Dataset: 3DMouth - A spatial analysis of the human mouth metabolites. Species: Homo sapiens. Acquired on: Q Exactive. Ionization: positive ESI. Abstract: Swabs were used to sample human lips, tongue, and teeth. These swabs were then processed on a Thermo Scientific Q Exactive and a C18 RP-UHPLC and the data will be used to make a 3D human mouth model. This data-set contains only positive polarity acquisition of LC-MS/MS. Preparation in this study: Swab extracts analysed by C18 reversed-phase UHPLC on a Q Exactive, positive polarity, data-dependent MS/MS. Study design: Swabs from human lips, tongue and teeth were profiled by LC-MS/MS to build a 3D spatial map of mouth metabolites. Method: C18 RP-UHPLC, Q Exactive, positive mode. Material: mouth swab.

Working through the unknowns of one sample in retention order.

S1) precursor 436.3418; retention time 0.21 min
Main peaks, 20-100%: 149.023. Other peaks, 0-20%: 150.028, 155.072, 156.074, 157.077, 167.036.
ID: Ion formula probably C26H46NO4+. This scan alone may not settle the call.
Peaks: 149.023 C8H5O3+

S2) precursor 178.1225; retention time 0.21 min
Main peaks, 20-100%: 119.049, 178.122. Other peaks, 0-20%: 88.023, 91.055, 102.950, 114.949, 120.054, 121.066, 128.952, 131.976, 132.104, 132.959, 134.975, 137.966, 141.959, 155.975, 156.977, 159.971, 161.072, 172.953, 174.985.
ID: Ion formula probably C11H16NO+.
Peaks: 178.122 C11H16NO+ (precursor); 119.049 C8H7O+ loss of C3H9N; 91.055 C7H7+ loss of C4H9NO

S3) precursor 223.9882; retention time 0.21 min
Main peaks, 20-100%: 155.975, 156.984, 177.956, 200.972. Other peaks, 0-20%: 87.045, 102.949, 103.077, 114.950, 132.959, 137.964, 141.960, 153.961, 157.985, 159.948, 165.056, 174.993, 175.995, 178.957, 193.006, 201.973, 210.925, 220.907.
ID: Reads as inorganic or metal-containing ion.

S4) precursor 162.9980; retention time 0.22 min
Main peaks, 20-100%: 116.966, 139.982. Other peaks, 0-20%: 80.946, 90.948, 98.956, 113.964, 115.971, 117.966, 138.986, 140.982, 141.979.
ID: Reads as inorganic or metal-containing ion.

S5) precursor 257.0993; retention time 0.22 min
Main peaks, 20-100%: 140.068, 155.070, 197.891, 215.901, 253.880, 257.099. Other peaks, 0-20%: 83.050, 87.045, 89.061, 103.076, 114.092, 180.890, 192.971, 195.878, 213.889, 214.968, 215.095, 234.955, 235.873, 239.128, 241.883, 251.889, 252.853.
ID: Composition C10H18NaO6+; not identified further. Another ion of the same compound would help confirm this.

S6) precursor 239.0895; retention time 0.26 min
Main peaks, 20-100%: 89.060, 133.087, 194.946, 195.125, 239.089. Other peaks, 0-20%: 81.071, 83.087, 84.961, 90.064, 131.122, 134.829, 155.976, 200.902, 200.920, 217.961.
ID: Tentatively Lactone G (AA-DEG), O=C1CCCCC(=O)OCCOCCO1 (C10H16O5, [M+Na]+). Another ion of the same compound would help confirm this.
Peaks: 239.089 C10H16NaO5+ (precursor); 133.087 C6H13O3+ loss of C4H3NaO2; 89.060 C4H9O2+ loss of C6H7NaO3; 83.087 C6H11+ loss of C4H5NaO5; 81.071 C6H9+ loss of C4H7NaO5

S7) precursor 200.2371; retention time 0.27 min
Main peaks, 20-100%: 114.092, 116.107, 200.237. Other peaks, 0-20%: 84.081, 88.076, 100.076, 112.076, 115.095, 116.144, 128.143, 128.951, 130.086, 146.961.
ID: Ion formula probably C13H30N+. Some main peaks are unassigned, so the spectrum may be mixed.

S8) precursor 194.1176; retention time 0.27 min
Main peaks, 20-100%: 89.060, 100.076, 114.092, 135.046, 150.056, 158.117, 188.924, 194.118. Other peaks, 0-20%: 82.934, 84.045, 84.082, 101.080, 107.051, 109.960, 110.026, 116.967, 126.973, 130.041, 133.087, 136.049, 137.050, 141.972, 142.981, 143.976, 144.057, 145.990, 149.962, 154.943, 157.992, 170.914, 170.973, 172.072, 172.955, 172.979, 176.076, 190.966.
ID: Ion formula probably C11H16NO2+.
Peaks: 194.118 C11H16NO2+ (precursor); 150.056 C8H8NO2+ loss of C3H8; 135.046 C8H7O2+ loss of C3H9N; 114.092 C6H12NO+ loss of C5H4O; 100.076 C5H10NO+ loss of C6H6O

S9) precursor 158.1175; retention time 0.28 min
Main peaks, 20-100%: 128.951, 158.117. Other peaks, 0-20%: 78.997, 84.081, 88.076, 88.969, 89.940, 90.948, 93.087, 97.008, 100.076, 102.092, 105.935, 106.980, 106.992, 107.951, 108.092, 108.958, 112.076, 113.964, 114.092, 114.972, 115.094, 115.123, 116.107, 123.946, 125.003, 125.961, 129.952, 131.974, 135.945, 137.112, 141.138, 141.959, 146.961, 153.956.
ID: Composition C8H16NO2+; not identified further. This scan alone may not settle the call.

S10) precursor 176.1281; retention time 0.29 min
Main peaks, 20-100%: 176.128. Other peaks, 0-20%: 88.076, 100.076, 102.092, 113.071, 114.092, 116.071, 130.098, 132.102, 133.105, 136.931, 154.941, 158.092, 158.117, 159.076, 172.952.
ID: C8H18NO3+; most likely C8H17NO3 as [M+H]+. No structure assigned.
Peaks: 176.128 C8H18NO3+ (precursor); 132.102 C6H14NO2+ loss of C2H4O; 116.071 C5H10NO2+ loss of C3H8O; 114.092 C6H12NO+ loss of C2H6O2; 102.092 C5H12NO+ loss of C3H6O2; 100.076 C5H10NO+ loss of C3H8O2; 88.076 C4H10NO+ loss of C4H8O2
Structure candidates for C8H18NO3 [M]+, most likely first: 2-[4-(2-hydroxyethyl)morpholin-4-ium-4-yl]ethanol, OCC[N+]1(CCO)CCOCC1 0.10; other 0.90

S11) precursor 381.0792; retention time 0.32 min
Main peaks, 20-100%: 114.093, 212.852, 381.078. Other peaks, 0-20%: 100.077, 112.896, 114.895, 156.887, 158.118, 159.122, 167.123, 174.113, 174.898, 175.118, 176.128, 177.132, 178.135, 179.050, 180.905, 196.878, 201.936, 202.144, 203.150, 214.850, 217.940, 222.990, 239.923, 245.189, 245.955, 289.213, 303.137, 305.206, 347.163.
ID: Reads as inorganic or metal-containing ion. This scan alone may not settle the call.

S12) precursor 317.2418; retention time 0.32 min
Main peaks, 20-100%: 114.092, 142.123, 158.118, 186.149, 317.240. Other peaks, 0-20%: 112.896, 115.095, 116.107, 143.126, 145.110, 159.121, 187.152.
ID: Candidate ion formulas, none certain: C16H33N2O4+ (76% of fragment height). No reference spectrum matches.

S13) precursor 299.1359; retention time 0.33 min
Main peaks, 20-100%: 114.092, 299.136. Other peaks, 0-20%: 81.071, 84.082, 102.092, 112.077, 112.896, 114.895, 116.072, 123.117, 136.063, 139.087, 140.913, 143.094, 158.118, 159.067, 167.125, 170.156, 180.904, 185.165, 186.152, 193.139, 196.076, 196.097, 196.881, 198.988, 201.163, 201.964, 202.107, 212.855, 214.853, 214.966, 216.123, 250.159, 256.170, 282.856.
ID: Precursor loses C2H8NO4P to 158.118. By mass alone: 112.077 C6H10NO+, 84.082 C5H10N+, 81.071 C6H9+. Formula: undetermined. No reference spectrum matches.

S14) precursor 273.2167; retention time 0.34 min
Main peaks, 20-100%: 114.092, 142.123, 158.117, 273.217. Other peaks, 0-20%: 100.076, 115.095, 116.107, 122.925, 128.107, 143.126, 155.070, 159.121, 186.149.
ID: Candidate ion formulas, none certain: C14H29N2O3+ (74% of fragment height). Top candidate: [M+H]+ of C14H28N2O3. If C14H29N2O3+: fragment formulas: 158.117 C8H16NO2+, 142.123 C8H16NO+, 114.092 C6H12NO+. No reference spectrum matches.

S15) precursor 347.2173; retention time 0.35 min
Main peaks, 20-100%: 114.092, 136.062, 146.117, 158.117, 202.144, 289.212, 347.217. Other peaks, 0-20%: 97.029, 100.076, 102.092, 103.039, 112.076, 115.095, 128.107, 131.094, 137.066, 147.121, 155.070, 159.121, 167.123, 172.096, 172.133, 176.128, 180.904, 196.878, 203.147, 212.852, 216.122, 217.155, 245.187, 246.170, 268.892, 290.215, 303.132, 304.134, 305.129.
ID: Candidate ion formulas, none certain: C16H31N2O6+ (74% of fragment height). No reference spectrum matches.

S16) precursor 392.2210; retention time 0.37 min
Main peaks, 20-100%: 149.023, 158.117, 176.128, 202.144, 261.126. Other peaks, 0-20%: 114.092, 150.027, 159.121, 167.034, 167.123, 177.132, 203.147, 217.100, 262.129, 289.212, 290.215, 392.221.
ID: Candidate ion formulas, none certain: C17H34N3O5S+ (93% of fragment height). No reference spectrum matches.
